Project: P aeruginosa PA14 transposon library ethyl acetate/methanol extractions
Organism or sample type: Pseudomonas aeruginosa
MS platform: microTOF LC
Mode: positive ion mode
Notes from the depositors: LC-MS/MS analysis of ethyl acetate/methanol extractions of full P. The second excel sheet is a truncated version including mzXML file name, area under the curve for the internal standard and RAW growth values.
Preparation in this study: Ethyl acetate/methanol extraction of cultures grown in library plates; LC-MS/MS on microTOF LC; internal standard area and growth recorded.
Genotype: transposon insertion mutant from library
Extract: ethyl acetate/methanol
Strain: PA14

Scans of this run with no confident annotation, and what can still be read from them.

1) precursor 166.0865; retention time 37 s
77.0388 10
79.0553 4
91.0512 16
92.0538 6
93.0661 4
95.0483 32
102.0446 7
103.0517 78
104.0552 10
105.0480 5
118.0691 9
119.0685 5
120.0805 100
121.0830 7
[M+H]+ of C9H11NO2, probably Phenylalanine, NC(Cc1ccccc1)C(=O)O. A better scan would help confirm this.
Chance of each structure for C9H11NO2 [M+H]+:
- Phenylalanine, NC(Cc1ccccc1)C(=O)O: 0.74
- other: 0.26

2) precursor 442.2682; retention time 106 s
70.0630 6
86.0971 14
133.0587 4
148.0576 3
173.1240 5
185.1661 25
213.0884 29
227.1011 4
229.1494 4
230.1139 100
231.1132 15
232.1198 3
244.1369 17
C20H36N5O6+; most likely C20H35N5O6 as [M+H]+. No structure assigned.
Chance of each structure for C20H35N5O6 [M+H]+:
- CCC(C)C(N)C(=O)NC(C(=O)N1CCCC1C(=O)NC(CC(N)=O)C(=O)O)C(C)C (in silico): 0.06
- CC(C)CC(N)C(=O)NC(C(=O)N1CCCC1C(=O)NC(CC(N)=O)C(=O)O)C(C)C (in silico): 0.04
- other: 0.90

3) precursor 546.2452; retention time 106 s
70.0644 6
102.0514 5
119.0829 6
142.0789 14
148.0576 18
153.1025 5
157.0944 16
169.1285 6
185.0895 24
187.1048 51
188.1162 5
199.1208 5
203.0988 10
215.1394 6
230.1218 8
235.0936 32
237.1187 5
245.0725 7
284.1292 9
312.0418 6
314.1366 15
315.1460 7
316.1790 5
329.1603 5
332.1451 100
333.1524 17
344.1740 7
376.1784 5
C22H36N5O11+; most likely C22H35N5O11 as [M+H]+. No structure assigned. Likely class: Polypeptides. A better scan would help confirm this.
Chance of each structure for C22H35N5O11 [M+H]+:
- CC(C)C(NC(=O)C(N)CC(=O)O)C(=O)N1CCCC1C(=O)NC(CO)C(=O)NC(CCC(=O)O)C(=O)O (in silico): 0.19
- other: 0.81

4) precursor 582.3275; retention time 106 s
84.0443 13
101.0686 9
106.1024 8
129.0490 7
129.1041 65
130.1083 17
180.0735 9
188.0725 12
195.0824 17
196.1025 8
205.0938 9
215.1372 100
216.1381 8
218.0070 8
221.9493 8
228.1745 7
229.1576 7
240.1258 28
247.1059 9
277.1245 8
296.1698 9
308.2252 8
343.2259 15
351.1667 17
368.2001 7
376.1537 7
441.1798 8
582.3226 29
C26H44N7O8+; most likely C26H43N7O8 as [M+H]+. No structure assigned. Likely class: Polypeptides. A better scan would help confirm this.
Chance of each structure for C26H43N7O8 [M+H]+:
- CC(C)C(NC(=O)C1CCCN1C(=O)C(CCCCN)NC(=O)C(CCC(N)=O)NC(=O)C1CCC(=O)N1)C(=O)O (in silico): 0.15
- other: 0.85

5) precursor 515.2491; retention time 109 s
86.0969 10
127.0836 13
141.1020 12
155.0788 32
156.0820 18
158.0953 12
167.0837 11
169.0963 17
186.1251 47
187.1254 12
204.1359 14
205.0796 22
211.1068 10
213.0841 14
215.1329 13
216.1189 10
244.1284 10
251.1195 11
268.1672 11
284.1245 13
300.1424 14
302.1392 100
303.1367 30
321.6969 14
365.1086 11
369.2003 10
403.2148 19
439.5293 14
C21H35N6O9+; most likely C21H34N6O9 as [M+H]+. No structure assigned. A better scan would help confirm this.
Chance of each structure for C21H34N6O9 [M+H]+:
- CC(C)C(NC(=O)C(N)CC(N)=O)C(=O)N1CCCC1C(=O)NCC(=O)NC(CCC(=O)O)C(=O)O (in silico): 0.17
- other: 0.83

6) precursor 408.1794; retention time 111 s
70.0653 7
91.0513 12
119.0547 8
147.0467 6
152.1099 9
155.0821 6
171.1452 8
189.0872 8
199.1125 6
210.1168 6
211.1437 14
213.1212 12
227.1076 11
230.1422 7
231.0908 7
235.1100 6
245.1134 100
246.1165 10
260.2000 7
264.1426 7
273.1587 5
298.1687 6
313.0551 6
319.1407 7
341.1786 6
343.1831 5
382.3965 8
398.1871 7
Best ion formula, uncertain: C19H26N3O7+.
Chance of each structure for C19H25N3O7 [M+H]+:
- Tyr-Pro-Glu, NC(Cc1ccc(O)cc1)C(=O)N1CCCC1C(=O)NC(CCC(=O)O)C(=O)O: 0.32
- other: 0.68

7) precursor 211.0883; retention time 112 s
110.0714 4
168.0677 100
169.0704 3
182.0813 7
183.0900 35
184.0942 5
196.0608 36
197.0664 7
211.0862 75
[M+H]+ of C13H10N2O, probably Pyocyanin, C[n+]1c2ccccc2nc2c([O-])cccc21. Likely class: Diazanaphthalenes.
Chance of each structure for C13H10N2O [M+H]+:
- Pyocyanin, C[n+]1c2ccccc2nc2c([O-])cccc21: 0.89
- other: 0.11

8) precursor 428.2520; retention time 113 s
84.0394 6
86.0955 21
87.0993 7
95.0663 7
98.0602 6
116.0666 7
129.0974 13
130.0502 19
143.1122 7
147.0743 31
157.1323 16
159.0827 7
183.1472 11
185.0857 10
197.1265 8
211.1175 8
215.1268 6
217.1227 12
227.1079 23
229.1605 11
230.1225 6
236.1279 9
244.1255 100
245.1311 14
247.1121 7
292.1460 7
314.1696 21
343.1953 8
C19H34N5O6+; most likely C19H33N5O6 as [M+H]+. No structure assigned. A better scan would help confirm this.
Chance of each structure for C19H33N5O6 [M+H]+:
- CCC(C)C(NC(=O)C(C)N)C(=O)N1CCCC1C(=O)NC(CCC(N)=O)C(=O)O (in silico): 0.12
- CC(C)CC(NC(=O)C(C)N)C(=O)N1CCCC1C(=O)NC(CCC(N)=O)C(=O)O (in silico): 0.08
- other: 0.80

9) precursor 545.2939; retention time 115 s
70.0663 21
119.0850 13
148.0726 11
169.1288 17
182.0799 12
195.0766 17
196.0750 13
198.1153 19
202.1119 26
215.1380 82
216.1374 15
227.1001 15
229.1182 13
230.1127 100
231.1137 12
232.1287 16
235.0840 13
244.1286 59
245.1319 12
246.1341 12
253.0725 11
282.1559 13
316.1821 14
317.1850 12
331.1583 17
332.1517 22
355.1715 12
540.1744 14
C23H41N6O9+; most likely C23H40N6O9 as [M+H]+. No structure assigned. A better scan would help confirm this.

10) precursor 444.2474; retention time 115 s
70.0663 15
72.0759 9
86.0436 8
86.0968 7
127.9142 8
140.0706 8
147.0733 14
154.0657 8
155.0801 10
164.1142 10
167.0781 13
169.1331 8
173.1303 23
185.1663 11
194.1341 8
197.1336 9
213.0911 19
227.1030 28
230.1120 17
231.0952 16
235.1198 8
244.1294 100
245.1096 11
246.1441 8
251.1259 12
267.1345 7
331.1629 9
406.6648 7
C19H34N5O7+; most likely C19H33N5O7 as [M+H]+. No structure assigned. A better scan would help confirm this.
Chance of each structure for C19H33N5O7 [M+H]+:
- CC(C)C(NC(=O)C1CCCN1C(=O)C(NC(=O)C(N)CCC(N)=O)C(C)O)C(=O)O (in silico): 0.11
- other: 0.89

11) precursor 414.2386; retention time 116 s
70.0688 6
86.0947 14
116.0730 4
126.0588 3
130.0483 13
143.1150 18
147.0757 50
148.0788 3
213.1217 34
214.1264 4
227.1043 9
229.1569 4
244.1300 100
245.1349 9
Best ion formula, uncertain: C18H32N5O6+. A better scan would help confirm this.

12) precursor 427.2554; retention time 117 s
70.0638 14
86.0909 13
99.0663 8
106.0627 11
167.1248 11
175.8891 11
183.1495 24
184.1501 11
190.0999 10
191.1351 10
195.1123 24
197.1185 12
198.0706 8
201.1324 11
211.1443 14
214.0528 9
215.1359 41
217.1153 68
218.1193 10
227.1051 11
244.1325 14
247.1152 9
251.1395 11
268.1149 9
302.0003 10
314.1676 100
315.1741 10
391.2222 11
C20H35N4O6+; most likely C20H34N4O6 as [M+H]+. No structure assigned. Likely class: Polypeptides. A better scan would help confirm this.
Chance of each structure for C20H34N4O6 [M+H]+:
- CCC(C)C(N)C(=O)N1CCCC1C(=O)N1CCCC1C(=O)NC(C(=O)O)C(C)O (in silico): 0.10
- CC(C)CC(N)C(=O)N1CCCC1C(=O)N1CCCC1C(=O)NC(C(=O)O)C(C)O (in silico): 0.05
- other: 0.85

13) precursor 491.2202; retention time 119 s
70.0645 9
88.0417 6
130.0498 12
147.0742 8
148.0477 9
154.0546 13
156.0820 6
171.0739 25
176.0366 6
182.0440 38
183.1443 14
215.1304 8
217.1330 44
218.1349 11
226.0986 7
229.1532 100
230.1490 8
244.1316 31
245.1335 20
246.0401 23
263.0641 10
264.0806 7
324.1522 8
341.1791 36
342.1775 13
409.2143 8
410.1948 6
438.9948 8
C20H35N4O8S+; most likely C20H34N4O8S as [M+H]+. No structure assigned. A better scan would help confirm this.

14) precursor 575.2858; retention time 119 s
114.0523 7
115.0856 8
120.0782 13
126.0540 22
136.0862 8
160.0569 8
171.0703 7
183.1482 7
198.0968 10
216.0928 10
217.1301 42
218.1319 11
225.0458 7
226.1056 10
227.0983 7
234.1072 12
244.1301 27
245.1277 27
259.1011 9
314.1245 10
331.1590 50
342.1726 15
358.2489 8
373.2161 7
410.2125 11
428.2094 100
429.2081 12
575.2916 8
[M+H]+ of C27H38N6O8; probably NC(=O)CCC(NC(=O)C1CCCN1C(=O)C1CCCN1C(=O)C(N)Cc1ccccc1)C(=O)NC(CO)C(=O)O or a near isomer. Likely class: Polypeptides. A better scan would help confirm this.
Chance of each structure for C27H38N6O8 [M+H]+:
- NC(=O)CCC(NC(=O)C1CCCN1C(=O)C1CCCN1C(=O)C(N)Cc1ccccc1)C(=O)NC(CO)C(=O)O: 0.71
- other: 0.29

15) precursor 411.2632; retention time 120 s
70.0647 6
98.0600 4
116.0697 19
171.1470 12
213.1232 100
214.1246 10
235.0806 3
[M+H]+ of C20H34N4O5; probably CC(C)C(N)C(=O)NC(C(=O)N1CCCC1C(=O)N1CCCC1C(=O)O)C(C)C or a near isomer. Likely class: Polypeptides.
Chance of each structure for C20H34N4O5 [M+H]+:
- CC(C)C(N)C(=O)NC(C(=O)N1CCCC1C(=O)N1CCCC1C(=O)O)C(C)C: 0.75
- other: 0.25

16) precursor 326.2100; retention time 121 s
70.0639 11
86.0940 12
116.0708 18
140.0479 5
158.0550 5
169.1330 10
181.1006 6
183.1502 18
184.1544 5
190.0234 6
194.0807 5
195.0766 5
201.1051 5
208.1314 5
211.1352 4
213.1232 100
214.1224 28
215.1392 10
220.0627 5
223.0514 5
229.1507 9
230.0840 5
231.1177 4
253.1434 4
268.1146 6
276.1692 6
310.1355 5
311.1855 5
Best ion formula, uncertain: C16H28N3O4+.
Chance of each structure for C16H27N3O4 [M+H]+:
- Ile-Pro-Pro, CCC(C)C(N)C(=O)N1CCCC1C(=O)N1CCCC1C(=O)O: 0.37
- Leu-Pro-Pro, CC(C)CC(N)C(=O)N1CCCC1C(=O)N1CCCC1C(=O)O: 0.15
- other: 0.48

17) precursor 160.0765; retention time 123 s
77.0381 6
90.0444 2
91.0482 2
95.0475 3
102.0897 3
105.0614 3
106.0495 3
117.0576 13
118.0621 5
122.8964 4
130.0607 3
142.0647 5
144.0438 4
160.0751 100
C10H10NO+; most likely C10H9NO as [M+H]+. No structure assigned.
Chance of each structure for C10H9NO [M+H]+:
- quinolin-4-ylmethanol, OCc1ccnc2ccccc12: 0.22
- Hydroxymethylquinoline, Cc1cc(O)c2ccccc2n1: 0.16
- 2-methyl-2H-quinolin-3-one, CC1N=c2ccccc2=CC1=O: 0.04
- other: 0.58

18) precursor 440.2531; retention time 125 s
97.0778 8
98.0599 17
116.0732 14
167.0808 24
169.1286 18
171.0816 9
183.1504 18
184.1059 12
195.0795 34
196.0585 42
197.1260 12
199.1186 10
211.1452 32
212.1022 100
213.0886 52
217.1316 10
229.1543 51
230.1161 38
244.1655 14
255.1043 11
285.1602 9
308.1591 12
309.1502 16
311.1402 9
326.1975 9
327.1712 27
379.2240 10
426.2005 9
C20H34N5O6+; most likely C20H33N5O6 as [M+H]+. No structure assigned. A better scan would help confirm this.
Chance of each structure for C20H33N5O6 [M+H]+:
- CCC(C)C(N)C(=O)N1CCCC1C(=O)NC(CC(N)=O)C(=O)N1CCCC1C(=O)O (in silico): 0.05
- CC(C)CC(N)C(=O)N1CCCC1C(=O)NC(CC(N)=O)C(=O)N1CCCC1C(=O)O (in silico): 0.05
- other: 0.90

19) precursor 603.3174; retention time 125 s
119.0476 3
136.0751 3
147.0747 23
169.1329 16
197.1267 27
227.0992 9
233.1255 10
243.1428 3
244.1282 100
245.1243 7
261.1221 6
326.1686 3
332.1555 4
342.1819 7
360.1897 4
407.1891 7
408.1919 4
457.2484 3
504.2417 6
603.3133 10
[M+H]+ of C29H42N6O8; probably CC(C)C(N)C(=O)N1CCCC1C(=O)NC(Cc1ccc(O)cc1)C(=O)N1CCCC1C(=O)NC(CCC(N)=O)C(=O)O or a near isomer. Likely class: Polypeptides.
Chance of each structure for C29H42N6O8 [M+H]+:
- CC(C)C(N)C(=O)N1CCCC1C(=O)NC(Cc1ccc(O)cc1)C(=O)N1CCCC1C(=O)NC(CCC(N)=O)C(=O)O: 0.77
- other: 0.23
